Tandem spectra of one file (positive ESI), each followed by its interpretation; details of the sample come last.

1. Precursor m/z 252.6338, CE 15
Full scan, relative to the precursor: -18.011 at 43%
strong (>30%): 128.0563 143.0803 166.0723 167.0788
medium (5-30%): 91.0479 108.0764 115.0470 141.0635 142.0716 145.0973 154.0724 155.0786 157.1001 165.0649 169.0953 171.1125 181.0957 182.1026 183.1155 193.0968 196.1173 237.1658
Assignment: Likely multiply charged ion. This ion alone may not settle the call. Estimated probability 0.90. tR 9.2 min.

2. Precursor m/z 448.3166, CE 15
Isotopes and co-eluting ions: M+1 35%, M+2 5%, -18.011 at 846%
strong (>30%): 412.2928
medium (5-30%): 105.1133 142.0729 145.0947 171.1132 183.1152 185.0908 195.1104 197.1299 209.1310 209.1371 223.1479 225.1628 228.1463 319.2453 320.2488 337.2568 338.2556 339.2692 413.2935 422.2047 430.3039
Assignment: Neutral losses: H2O to 430.3039, 2 H2O to 412.2928. Ranked ion formulas (unconfirmed): C25H42N3O4+ (88% of fragment height). If right, neutral C25H41N3O4, [M+H]+. Under C25H42N3O4+: fragment formulas: 430.3039 C25H40N3O3+, 412.2928 C25H38N3O2+, 339.2692 C24H35O+, 338.2556 C22H32N3+, 225.1628 C17H21+, 223.1479 C17H19+, 209.1310 C16H17+, 195.1104 C10H15N2O2+, 185.0908 C8H13N2O3+, 183.1152 C14H15+, 171.1132 C8H15N2O2+, 145.0947 C6H13N2O2+. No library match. tR 9.3 min.

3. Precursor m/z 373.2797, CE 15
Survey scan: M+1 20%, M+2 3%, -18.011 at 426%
strong (>30%): 117.0626 159.1129 [C7H15N2O2+] 355.2704 [C18H35N4O3+ (H2O lost)] 356.2710
medium (5-30%): 79.0460 105.0641 [C3H9N2O2+] 133.0959 [C5H13N2O2+] 147.1095 155.0808 [C7H11N2O2+] 172.1166 183.1149 [C14H15+ (C4H22N4O4 lost)] 184.1246 185.1237 187.1449 [C9H19N2O2+ (C9H18N2O2 lost)] 197.1295 199.1458 [C15H19+ (C3H18N4O4 lost)] 200.2566 213.1176 213.1624 [C16H21+ (C2H16N4O4 lost)] 239.1748 [C13H23N2O2+ (C5H14N2O2 lost)] 247.1671 355.2589
Assignment: Tentative composition C18H37N4O4+. This spectrum alone may not be enough to confirm it. Estimated probability 0.67. tR 9.9 min.

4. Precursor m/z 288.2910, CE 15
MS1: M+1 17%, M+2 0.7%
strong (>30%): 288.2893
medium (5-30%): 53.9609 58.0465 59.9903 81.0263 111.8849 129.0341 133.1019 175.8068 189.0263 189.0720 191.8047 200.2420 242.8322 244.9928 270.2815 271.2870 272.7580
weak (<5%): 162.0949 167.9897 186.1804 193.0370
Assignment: Neutral losses: H2O to 270.2815. Formula: undetermined. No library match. tR 10.1 min.

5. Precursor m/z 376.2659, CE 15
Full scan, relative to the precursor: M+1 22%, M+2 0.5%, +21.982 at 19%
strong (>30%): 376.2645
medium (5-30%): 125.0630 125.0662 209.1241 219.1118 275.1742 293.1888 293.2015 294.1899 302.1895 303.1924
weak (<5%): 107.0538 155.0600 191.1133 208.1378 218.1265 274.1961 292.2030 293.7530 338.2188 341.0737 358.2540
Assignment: Neutral losses: H2O to 358.2540. Formula: undetermined. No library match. tR 10.4 min.

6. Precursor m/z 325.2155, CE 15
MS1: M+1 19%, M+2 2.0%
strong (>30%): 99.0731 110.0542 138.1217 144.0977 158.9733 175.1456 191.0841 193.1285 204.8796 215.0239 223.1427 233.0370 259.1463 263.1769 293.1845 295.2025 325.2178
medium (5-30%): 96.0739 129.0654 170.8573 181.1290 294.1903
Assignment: Neutral losses: CH2O to 295.2025. Formula: undetermined. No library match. tR 11.9 min.

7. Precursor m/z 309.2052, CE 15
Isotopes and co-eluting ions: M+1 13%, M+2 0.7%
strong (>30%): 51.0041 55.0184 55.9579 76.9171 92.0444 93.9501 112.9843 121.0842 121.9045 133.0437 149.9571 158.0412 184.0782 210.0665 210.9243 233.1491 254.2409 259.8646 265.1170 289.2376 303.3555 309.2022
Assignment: Formula: undetermined. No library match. tR 12.8 min.

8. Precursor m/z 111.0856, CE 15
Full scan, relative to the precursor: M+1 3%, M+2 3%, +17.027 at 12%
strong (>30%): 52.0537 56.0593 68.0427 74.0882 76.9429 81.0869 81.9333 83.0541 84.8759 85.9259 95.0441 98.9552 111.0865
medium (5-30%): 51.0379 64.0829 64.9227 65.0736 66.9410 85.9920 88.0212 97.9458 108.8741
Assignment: Neutral losses: C2H4 to 83.0541. Formula: undetermined. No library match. tR 13.1 min.

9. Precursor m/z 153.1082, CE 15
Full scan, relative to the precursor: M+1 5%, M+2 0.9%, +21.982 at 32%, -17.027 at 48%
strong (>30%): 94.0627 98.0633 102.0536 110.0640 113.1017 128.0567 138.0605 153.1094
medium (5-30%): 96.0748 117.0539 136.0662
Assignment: Formula: undetermined. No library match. tR 13.6 min.

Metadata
Mass spectrometer: Waters SYNAPT G2-S
